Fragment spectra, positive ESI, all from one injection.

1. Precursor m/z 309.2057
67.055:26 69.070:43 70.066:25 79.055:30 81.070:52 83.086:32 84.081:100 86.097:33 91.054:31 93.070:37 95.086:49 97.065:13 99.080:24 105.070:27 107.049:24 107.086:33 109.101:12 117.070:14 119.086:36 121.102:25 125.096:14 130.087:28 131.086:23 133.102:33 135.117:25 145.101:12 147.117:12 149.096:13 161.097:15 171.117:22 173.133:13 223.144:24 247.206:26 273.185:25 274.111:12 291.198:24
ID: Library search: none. No formula scored well. Precursor loses 2 H2O to 273.185. Small ions: 173.133 C13H17+, 149.096 C10H13O+, 147.117 C11H15+, 145.101 C11H13+, 135.117 C10H15+, 133.102 C10H13+, 131.086 C10H11+, 130.087 C6H12NO2+, 125.096 C8H13O+, 121.102 C9H13+, 119.086 C9H11+, 117.070 C9H9+, 109.101 C8H13+, 107.086 C8H11+, 107.049 C7H7O+, 105.070 C8H9+, 97.065 C6H9O+, 95.086 C7H11+, 93.070 C7H9+, 91.054 C7H7+, 86.097 C5H12N+, 84.081 C5H10N+, 83.086 C6H11+, 81.070 C6H9+, 79.055 C6H7+, 70.066 C4H8N+, 69.070 C5H9+, 67.055 C5H7+. Often a marker: 91.054 (benzyl or tropylium), 86.097 (leucine or isoleucine immonium), 84.081 (lysine or pipecolate immonium); isomers are possible. RT = 164 s

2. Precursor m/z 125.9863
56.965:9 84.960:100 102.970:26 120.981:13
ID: Likely calcium adduct ion: CaC3H4NO2+. Estimated probability 0.65. RT = 156 s

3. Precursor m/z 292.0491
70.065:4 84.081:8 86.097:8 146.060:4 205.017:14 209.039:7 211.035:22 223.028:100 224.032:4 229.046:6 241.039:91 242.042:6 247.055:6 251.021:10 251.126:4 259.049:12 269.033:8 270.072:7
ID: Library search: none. Formula candidates: C10H14NO7S+ (65% of fragment height). Small ions: 86.097 C5H12N+, 84.081 C5H10N+. RT = 156 s

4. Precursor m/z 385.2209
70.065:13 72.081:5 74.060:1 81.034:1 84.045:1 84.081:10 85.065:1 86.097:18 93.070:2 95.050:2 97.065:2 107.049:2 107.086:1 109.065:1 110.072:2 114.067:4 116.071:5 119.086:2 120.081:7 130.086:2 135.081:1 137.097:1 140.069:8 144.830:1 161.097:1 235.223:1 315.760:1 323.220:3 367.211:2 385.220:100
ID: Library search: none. No formula scored well. Precursor loses H2O to 367.211. Small ions: 137.097 C9H13O+, 135.081 C9H11O+, 130.086 C6H12NO2+, 120.081 C8H10N+, 119.086 C9H11+, 116.071 C5H10NO2+, 109.065 C7H9O+, 107.086 C8H11+, 107.049 C7H7O+, 95.050 C6H7O+, 93.070 C7H9+, 86.097 C5H12N+, 85.065 C5H9O+, 84.081 C5H10N+, 84.045 C4H6NO+, 81.034 C5H5O+, 74.060 C3H8NO+, 72.081 C4H10N+, 70.065 C4H8N+. Often a marker: 120.081 (phenylalanine immonium), 86.097 (leucine or isoleucine immonium), 84.081 (lysine or pipecolate immonium); isomers are possible. RT = 164 s

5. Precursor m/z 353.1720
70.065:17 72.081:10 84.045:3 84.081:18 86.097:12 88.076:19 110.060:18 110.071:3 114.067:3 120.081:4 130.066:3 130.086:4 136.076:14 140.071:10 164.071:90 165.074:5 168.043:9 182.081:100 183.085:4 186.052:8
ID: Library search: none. Formula candidates: C17H25N2O6+ (89% of fragment height). Small ions: 136.076 C8H10NO+, 110.060 C6H8NO+, 88.076 C4H10NO+, 86.097 C5H12N+, 84.081 C5H10N+, 72.081 C4H10N+, 70.065 C4H8N+. Often a marker: 84.081 (lysine or pipecolate immonium), 70.065 (proline immonium); isomers are possible. RT = 155 s

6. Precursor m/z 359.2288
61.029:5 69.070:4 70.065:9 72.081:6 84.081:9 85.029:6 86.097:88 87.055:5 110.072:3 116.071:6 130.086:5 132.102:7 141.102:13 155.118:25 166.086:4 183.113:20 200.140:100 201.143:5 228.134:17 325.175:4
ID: [M+H]+ of C16H30N4O5; a weak lead is Asn-Leu-Ile, CCC(C)C(NC(=O)C(CC(C)C)NC(=O)C(N)CC(N)=O)C(=O)O or something close to it. Estimated probability 0.52. RT = 156 s.
Assigned peaks: 61.029: C2H5O2+ | 70.065: C4H8N+ | 72.081: C4H10N+ | 84.081: C5H10N+ | 85.029: C4H5O2+ | 86.097: C5H12N+ | 87.055: C3H7N2O+ | 116.071: C5H10NO2+ | 130.086: C6H12NO2+ | 132.102: C6H14NO2+ | 141.102: C7H13N2O+ | 155.118: C8H15N2O+ | 166.086: C9H12NO2+ | 183.113: C9H15N2O2+ | 200.140: C9H18N3O2+ | 228.134: C10H18N3O3+

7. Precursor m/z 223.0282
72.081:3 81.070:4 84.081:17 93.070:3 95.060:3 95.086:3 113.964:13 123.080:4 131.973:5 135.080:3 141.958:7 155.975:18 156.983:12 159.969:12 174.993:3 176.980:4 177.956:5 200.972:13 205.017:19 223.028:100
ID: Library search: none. No formula scored well. Precursor loses H2O to 205.017. Small ions: 95.060 C5H7N2+, 81.070 C6H9+. RT = 156 s

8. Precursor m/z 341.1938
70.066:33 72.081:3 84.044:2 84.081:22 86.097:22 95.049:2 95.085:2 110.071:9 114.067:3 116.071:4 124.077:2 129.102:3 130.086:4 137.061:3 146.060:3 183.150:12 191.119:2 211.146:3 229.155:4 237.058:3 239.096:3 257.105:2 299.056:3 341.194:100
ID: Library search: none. No formula scored well. Small ions: 137.061 C8H9O2+, 116.071 C5H10NO2+, 110.071 C5H8N3+, 95.085 C7H11+, 95.049 C6H7O+, 86.097 C5H12N+, 84.081 C5H10N+, 84.044 C4H6NO+, 72.081 C4H10N+, 70.066 C4H8N+. Often a marker: 110.071 (histidine immonium), 86.097 (leucine or isoleucine immonium), 84.081 (lysine or pipecolate immonium); isomers are possible. RT = 165 s

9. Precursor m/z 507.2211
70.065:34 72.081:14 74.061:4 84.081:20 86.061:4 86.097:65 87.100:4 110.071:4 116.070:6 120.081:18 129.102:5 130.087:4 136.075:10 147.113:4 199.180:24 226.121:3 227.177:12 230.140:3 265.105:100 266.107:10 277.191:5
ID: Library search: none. No formula scored well. Small ions: 129.102 C6H13N2O+, 120.081 C8H10N+, 116.070 C5H10NO2+, 86.097 C5H12N+, 84.081 C5H10N+, 72.081 C4H10N+, 70.065 C4H8N+. Often a marker: 120.081 (phenylalanine immonium), 86.097 (leucine or isoleucine immonium), 84.081 (lysine or pipecolate immonium); isomers are possible. RT = 163 s

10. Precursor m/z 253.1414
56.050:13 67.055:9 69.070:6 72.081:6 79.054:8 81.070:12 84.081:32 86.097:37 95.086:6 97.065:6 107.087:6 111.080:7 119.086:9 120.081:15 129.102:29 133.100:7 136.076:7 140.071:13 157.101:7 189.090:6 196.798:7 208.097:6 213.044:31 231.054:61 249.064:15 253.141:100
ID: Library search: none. No formula scored well. Small ions: 129.102 C6H13N2O+, 120.081 C8H10N+, 97.065 C6H9O+, 95.086 C7H11+, 86.097 C5H12N+, 84.081 C5H10N+, 81.070 C6H9+, 72.081 C4H10N+, 69.070 C5H9+, 67.055 C5H7+, 56.050 C3H6N+. Often a marker: 120.081 (phenylalanine immonium), 86.097 (leucine or isoleucine immonium), 84.081 (lysine or pipecolate immonium); isomers are possible. RT = 161 s

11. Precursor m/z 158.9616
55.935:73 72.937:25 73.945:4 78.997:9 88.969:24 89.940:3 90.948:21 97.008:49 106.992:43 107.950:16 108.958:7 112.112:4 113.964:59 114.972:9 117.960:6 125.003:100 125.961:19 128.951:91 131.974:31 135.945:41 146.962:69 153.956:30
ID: Reads as inorganic or metal-containing ion. Estimated probability 0.80. RT = 165 s

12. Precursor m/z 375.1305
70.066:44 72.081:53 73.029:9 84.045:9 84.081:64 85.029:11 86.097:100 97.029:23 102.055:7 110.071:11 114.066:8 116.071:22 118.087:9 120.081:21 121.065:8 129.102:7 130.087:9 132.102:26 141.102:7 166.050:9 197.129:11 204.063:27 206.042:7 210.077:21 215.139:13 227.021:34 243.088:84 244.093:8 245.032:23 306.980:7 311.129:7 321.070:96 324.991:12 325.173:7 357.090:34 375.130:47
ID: Ion C17H19N4O6+, likely [M+H]+ of C17H18N4O6; structure open. A better scan would help confirm this. Estimated probability 0.87. RT = 155 s.
Assigned peaks: 70.066: C4H8N+ | 72.081: C4H10N+ | 73.029: C3H5O2+ | 84.045: C4H6NO+ | 84.081: C5H10N+ | 85.029: C4H5O2+ | 86.097: C5H12N+ | 97.029: C5H5O2+ | 102.055: C4H8NO2+ | 110.071: C5H8N3+ | 114.066: C4H8N3O+ | 116.071: C5H10NO2+ | 118.087: C5H12NO2+ | 120.081: C8H10N+ | 121.065: C8H9O+ | 129.102: C6H13N2O+ | 130.087: C6H12NO2+ | 141.102: C7H13N2O+ | 166.050: C8H8NO3+ | 210.077: C10H12NO4+ | 243.088: C12H11N4O2+ | 375.130: precursor
Ranked candidates for C17H18N4O6 [M+H]+: Vitamin B2 aldehyde, Cc1cc2nc3c(=O)[nH]c(=O)nc-3n(CC(O)C(O)C(O)C=O)c2cc1C: 0.30 | Cc1cc2nc3c(=O)[nH]c(=O)nc-3n(CC3OC(O)C(O)C3O)c2cc1C: 0.11 | something else: 0.59

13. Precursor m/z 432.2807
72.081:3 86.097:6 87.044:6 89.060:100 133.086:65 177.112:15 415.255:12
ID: [M+NH4]+ of C18H38O10, probably Nonaethylene glycol, OCCOCCOCCOCCOCCOCCOCCOCCOCCO. Likely class: Organooxygen compounds. Estimated probability 0.71. RT = 158 s.
Assigned peaks: 87.044: C4H7O2+ | 89.060: C4H9O2+ (piece *CCOCCO) | 133.086: C6H13O3+ (piece *CCOCCOCCO) | 177.112: C8H17O4+ (piece *CCOCCOCCOCCO) | 415.255: C18H39O10+ (loss of NH3)
Ranked candidates for C18H38O10 [M+NH4]+: Nonaethylene glycol, OCCOCCOCCOCCOCCOCCOCCOCCOCCO: 0.71 | something else: 0.29

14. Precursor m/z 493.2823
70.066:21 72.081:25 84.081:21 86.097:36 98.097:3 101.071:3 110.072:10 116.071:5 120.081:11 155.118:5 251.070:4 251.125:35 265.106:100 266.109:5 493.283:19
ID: Tentative composition C28H37N4O4+. A better scan would help confirm this. Estimated probability 0.76. RT = 161 s.
Assigned peaks: 70.066: C4H8N+ | 72.081: C4H10N+ | 84.081: C5H10N+ | 86.097: C5H12N+ | 110.072: C5H8N3+ | 116.071: C5H10NO2+ | 120.081: C8H10N+ | 155.118: C8H15N2O+ | 251.070: C16H11O3+ | 265.106: C12H15N3O4+• | 493.283: precursor

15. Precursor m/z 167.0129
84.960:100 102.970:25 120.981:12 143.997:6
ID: Reads as inorganic or metal-containing ion. Estimated probability 0.80. RT = 163 s

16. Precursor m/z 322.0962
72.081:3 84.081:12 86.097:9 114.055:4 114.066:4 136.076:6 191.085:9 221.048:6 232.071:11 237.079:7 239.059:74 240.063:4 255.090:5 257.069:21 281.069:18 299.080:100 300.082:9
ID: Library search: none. No formula scored well. Small ions: 136.076 C8H10NO+, 86.097 C5H12N+, 84.081 C5H10N+. RT = 162 s
